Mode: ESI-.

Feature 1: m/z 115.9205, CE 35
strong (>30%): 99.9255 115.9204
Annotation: Likely inorganic or metal-containing ion. A better scan would help confirm this. Confidence 0.78. Retention time: 11.6 min.

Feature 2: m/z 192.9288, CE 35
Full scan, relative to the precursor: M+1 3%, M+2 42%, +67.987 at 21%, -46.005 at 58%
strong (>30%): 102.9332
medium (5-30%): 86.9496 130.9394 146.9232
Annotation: Likely inorganic or metal-containing ion. Confidence 0.80. Retention time: 11.6 min.

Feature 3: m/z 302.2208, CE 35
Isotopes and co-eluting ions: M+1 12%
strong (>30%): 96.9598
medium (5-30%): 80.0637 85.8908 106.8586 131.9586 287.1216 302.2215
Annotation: Ion formula C20H29O2-; adduct and structure open. The selected precursor is its M+1 isotope peak. Retention time: 11.6 min.

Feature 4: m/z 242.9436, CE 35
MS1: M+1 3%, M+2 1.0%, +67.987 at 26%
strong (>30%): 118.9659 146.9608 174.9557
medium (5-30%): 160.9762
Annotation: Likely inorganic or metal-containing ion. Confidence 0.80. Retention time: 11.6 min.

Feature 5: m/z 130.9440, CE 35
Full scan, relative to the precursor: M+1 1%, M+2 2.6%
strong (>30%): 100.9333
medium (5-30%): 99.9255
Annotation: Likely inorganic or metal-containing ion. Confidence 0.80. Retention time: 11.6 min.

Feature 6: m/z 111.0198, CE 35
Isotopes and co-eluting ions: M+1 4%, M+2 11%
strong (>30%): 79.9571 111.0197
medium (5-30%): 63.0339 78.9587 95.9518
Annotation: Likely inorganic or metal-containing ion. Confidence 0.80. Retention time: 11.6 min.

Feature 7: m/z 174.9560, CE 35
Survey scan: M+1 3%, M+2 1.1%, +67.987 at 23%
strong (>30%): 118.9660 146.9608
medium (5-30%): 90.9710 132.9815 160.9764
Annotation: Likely calcium adduct ion: CaC3H3O6-. Confidence 0.89. Retention time: 11.6 min.

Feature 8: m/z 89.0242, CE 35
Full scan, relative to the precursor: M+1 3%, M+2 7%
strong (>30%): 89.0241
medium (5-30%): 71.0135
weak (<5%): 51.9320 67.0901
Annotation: Ion formula probably C3H5O3-. Possibly formed in the source. Retention time: 11.6 min.

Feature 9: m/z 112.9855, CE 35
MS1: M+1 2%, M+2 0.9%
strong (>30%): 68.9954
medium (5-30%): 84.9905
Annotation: [M-H]- of C2HF3O2, probably Trifluoroacetic acid, O=C(O)C(F)(F)F. Class: Carboxylic acids and derivatives. Confidence 0.81. Retention time: 11.6 min.
Possible structures for C2HF3O2 [M-H]- (probability): Trifluoroacetic acid, O=C(O)C(F)(F)F: 0.81; none of these: 0.19
Peaks: 84.9905 = CF3O- loss of CO; 68.9954 = CF3- loss of CO2

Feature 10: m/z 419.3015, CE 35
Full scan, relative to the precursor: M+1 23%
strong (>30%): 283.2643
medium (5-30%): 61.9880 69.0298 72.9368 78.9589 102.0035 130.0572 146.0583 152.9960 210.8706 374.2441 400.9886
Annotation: Ion formula probably C22H43O7-. Much of the strong signal is not assigned to this ion. Retention time: 11.6 min.

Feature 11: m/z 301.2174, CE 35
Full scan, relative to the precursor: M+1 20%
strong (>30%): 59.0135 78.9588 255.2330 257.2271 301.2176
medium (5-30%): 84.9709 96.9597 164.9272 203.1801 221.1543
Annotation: Ion C20H29O2-, likely [M-H]- of C20H30O2; structure open. A better scan would help confirm this. Confidence 0.93. Retention time: 11.6 min.
Peaks: 301.2176 = C20H29O2- precursor; 257.2271 = C19H29- loss of CO2; 221.1543 = C14H21O2- loss of C6H8; 203.1801 = C15H23- loss of C5H6O2; 59.0135 = C2H3O2-

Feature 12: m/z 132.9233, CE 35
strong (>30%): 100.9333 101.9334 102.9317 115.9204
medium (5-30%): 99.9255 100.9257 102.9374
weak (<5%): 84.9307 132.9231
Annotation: Likely inorganic or metal-containing ion. Confidence 0.80. Retention time: 11.6 min.

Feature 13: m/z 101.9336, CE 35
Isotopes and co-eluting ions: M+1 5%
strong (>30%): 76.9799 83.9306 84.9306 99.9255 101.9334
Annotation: Likely inorganic or metal-containing ion. Confidence 0.65. Retention time: 11.6 min.

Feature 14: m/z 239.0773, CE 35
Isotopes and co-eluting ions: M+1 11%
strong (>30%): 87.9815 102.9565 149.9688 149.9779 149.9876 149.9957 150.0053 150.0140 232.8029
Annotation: Ion formula probably C8H15O8-. A better scan would help confirm this. Much of the strong signal is not assigned to this ion. Retention time: 11.6 min.

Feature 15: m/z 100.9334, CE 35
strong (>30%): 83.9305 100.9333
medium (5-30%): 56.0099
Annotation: Likely inorganic or metal-containing ion. Confidence 0.80. Retention time: 11.6 min.

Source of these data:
Species: Homo sapiens
Mass spectrometer: Thermo Fusion Tribrid Orbitrap
Run details: treatment: before FMT-AID; clinical group: ulcerative colitis; material: colon biopsy; factor: Pre-FMT; sample source: Biopsy
Title: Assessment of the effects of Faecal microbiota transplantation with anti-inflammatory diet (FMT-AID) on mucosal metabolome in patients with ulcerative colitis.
